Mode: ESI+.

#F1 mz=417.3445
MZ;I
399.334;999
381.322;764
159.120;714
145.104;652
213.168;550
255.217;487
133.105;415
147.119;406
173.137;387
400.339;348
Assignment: Precursor loses H2O to 399.334, 2 H2O to 381.322. No confident formula. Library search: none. RT 4.8 min.

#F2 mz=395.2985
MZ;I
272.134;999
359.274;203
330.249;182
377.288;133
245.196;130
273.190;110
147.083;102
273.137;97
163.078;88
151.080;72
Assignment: Precursor loses H2O to 377.288, 2 H2O to 359.274. No confident formula. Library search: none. RT 4.9 min.

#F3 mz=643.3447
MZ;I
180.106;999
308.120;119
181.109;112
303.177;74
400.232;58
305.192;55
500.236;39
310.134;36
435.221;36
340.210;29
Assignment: C33H47N4O9+; most likely C33H46N4O9 as [M+H]+. No structure assigned. RT 4.9 min.

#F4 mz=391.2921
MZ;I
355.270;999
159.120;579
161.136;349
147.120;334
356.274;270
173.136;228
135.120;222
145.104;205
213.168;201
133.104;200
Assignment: Precursor loses 2 H2O to 355.270. No confident formula. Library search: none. RT 4.9 min.

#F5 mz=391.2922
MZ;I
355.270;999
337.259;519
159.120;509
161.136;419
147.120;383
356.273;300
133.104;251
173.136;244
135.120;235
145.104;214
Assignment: Precursor loses 2 H2O to 355.270, 3 H2O to 337.259. Formula candidates: C21H43O4S+, score 0.09. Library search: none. RT 5.0 min.

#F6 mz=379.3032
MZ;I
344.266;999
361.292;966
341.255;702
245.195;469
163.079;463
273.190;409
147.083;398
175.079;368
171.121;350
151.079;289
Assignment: Precursor loses H2O to 361.292, H2O + NH3 to 344.266. No confident formula. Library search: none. RT 5.0 min.

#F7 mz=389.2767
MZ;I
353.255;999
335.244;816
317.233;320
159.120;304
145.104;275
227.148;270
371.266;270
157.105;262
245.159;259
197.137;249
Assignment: Precursor loses H2O to 371.266, 2 H2O to 353.255, 3 H2O to 335.244. Formula candidates: C21H41O4S+, score 0.09. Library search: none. RT 5.0 min.

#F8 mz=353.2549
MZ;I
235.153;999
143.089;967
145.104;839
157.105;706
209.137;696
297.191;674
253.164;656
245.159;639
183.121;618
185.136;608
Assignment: Precursor loses C4H8 to 297.191. Formula candidates: C21H37O2S+, score 0.62. Under C21H37O2S+: fragments: 297.191 C17H29O2S+, 253.164 C15H25OS+, 245.159 C13H25O2S+, 235.153 C15H23S+, 209.137 C13H21S+, 185.136 C11H21S+, 183.121 C11H19S+, 157.105 C9H17S+, 145.104 C8H17S+, 143.089 C8H15S+. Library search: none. RT 5.0 min.

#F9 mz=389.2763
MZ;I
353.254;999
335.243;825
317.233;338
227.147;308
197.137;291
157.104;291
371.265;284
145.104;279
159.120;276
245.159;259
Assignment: Precursor loses H2O to 371.265, 2 H2O to 353.254, 3 H2O to 335.243. Formula candidates: C21H41O4S+, score 0.13. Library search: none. RT 5.0 min.

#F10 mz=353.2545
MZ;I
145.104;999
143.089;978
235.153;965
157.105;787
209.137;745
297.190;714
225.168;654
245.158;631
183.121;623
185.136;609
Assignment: Precursor loses C4H8 to 297.190. Formula candidates: C21H37O2S+, score 0.69. If right, neutral C21H36O2S, [M+H]+. Under C21H37O2S+: peaks explained: 297.190 C17H29O2S+, 245.158 C13H25O2S+, 235.153 C15H23S+, 225.168 C14H25S+, 209.137 C13H21S+, 185.136 C11H21S+, 183.121 C11H19S+, 157.105 C9H17S+, 145.104 C8H17S+, 143.089 C8H15S+. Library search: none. RT 5.0 min.

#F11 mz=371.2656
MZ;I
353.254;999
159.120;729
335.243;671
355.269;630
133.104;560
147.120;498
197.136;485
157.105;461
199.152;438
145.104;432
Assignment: Precursor loses H2O to 353.254, 2 H2O to 335.243. Formula candidates: C21H39O3S+, score 0.16. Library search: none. RT 5.0 min.

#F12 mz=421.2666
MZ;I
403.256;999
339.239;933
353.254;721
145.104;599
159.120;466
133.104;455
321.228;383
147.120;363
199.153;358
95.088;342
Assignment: Precursor loses H2O to 403.256. By mass alone: 95.088 C7H11+. Formula candidates: C22H37N4O2S+, score 0.15. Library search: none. RT 5.0 min.

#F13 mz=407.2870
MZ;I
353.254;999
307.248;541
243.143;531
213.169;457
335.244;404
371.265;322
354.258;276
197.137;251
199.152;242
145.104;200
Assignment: Precursor loses 2 H2O to 371.265, 3 H2O to 353.254. No confident formula. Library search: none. RT 5.0 min.

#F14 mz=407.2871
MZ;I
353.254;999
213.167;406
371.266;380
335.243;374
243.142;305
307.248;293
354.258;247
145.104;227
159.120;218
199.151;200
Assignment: Precursor loses 2 H2O to 371.266, 3 H2O to 353.254. No confident formula. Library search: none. RT 5.1 min.

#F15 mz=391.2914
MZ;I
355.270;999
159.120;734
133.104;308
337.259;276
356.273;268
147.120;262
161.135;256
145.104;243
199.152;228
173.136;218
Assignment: Precursor loses 2 H2O to 355.270, 3 H2O to 337.259. Formula candidates: C21H43O4S+, score 0.21. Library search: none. RT 5.1 min.

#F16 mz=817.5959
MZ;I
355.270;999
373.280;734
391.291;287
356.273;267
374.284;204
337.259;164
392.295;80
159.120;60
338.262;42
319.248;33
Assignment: Tentative composition C48H81O10+. A better scan would help confirm this. Much of the strong signal is not assigned to this ion. RT 5.1 min.

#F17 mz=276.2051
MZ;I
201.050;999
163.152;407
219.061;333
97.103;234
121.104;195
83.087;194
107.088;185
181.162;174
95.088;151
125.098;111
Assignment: By mass alone: 125.098 C8H13O+, 97.103 C7H13+, 95.088 C7H11+, 83.087 C6H11+. No confident formula. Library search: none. RT 5.2 min.

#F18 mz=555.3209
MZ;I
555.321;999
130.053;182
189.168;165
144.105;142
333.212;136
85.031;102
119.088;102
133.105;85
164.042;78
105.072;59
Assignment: No confident formula. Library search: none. RT 5.2 min.

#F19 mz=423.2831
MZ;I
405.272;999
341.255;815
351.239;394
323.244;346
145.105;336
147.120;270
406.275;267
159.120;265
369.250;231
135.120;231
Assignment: Precursor loses H2O to 405.272, 3 H2O to 369.250. No confident formula. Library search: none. RT 5.2 min.

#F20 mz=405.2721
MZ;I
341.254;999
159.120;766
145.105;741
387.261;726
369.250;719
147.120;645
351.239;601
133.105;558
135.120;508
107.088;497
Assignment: Precursor loses H2O to 387.261, 2 H2O to 369.250, 3 H2O to 351.239, CH2O2 + H2O to 341.254. By mass alone: 107.088 C8H11+. No confident formula. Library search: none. RT 5.2 min.

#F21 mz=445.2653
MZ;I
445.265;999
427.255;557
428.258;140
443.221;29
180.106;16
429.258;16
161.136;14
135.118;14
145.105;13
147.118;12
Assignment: Tentative composition C26H37O6+. A better scan would help confirm this. Estimated probability 0.64. RT 5.2 min.
Peaks:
427.255 C26H35O5+ (loss of H2O)
445.265 C26H37O6+ precursor

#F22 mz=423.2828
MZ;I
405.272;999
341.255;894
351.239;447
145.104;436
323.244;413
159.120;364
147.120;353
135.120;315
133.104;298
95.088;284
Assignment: Precursor loses H2O to 405.272. By mass alone: 95.088 C7H11+. No confident formula. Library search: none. RT 5.2 min.

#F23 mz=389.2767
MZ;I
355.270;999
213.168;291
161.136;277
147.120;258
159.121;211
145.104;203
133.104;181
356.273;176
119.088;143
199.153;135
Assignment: Formula candidates: C21H41O4S+, score 0.09. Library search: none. RT 5.3 min.

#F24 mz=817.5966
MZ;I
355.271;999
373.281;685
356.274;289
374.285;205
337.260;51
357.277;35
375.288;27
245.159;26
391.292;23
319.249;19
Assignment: Composition C48H81O10+; not identified further. Much of the strong signal is not assigned to this ion. RT 5.3 min.

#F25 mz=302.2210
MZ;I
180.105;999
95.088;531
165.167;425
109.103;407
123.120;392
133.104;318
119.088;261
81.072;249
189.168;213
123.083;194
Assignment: By mass alone: 123.083 C8H11O+, 109.103 C8H13+, 81.072 C6H9+. No confident formula. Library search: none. RT 5.4 min.

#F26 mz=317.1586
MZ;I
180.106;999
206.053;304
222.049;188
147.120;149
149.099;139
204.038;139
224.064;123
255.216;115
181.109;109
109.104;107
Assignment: By mass alone: 109.104 C8H13+. No confident formula. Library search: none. RT 5.4 min.

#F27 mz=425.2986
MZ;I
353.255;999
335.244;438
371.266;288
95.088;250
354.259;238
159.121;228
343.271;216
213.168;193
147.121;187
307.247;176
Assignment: Precursor loses 3 H2O to 371.266. No confident formula. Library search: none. RT 5.5 min.

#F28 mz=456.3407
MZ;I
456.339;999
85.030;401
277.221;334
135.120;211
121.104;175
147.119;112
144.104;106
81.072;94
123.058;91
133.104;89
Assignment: Tentatively the lipid CAR 18:2;O2 (C25H45NO6, [M+H]+). RT 5.5 min.

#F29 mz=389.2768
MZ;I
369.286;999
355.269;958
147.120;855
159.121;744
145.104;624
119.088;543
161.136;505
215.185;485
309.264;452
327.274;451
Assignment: No confident formula. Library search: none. RT 5.6 min.

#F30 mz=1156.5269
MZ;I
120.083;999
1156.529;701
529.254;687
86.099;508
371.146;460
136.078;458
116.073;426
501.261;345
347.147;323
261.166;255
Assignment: By mass alone: 86.099 C5H12N+. Often a marker: 86.099 (leucine or isoleucine immonium); isomers are possible. No confident formula. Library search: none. RT 5.7 min.

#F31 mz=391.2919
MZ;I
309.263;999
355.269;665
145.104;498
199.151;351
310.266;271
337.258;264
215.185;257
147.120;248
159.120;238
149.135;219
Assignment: Precursor loses 2 H2O to 355.269, 3 H2O to 337.258. Formula candidates: C21H43O4S+, score 0.12. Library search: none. RT 5.7 min.

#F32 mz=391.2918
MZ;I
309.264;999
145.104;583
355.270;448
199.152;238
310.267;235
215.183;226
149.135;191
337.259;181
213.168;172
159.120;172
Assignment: Precursor loses 2 H2O to 355.270, 3 H2O to 337.259. Formula candidates: C21H43O4S+, score 0.15. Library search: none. RT 5.7 min.

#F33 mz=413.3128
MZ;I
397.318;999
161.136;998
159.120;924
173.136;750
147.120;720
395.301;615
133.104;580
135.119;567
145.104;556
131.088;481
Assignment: Precursor loses H2O to 395.301. No confident formula. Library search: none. RT 5.8 min.

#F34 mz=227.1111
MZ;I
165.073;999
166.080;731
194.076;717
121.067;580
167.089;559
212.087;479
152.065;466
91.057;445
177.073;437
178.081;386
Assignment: Precursor loses C2H4O2 to 167.089. Formula candidates: C12H19O2S+, score 0.59. Under C12H19O2S+: fragment formulas: 177.073 C11H13S+, 167.089 C10H15S+, 165.073 C10H13S+. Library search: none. RT 5.8 min.

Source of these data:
Source: Mus musculus
MS platform: maXis
Study design: Fecal metabolomics of mice to study how APE1 protects the digestive tract from DNA damage initiated by bacterial infection. Mouse groups (wild type, heterozygous, and other genotypes) were sampled at several weeks.
Preparation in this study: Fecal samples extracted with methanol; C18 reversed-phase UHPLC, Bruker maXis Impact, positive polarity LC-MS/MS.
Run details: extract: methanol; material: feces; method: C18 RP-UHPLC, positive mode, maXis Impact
Project: SEED Mouse Fecal
